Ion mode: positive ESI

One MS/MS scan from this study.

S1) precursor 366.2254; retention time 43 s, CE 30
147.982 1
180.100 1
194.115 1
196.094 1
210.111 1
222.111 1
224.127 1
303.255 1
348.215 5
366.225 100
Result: Tentative composition C18H33NNaO5+. (p = 0.72).
Peak formulas, by exact mass: 366.225 = C18H33NNaO5+ precursor | 348.215 = C18H31NNaO4+ (loss of H2O) | 224.127 = C10H19NNaO3+ | 222.111 = C10H17NNaO3+ | 210.111 = C9H17NNaO3+ | 196.094 = C8H15NNaO3+ | 194.115 = C9H17NNaO2+ | 180.100 = C8H15NNaO2+
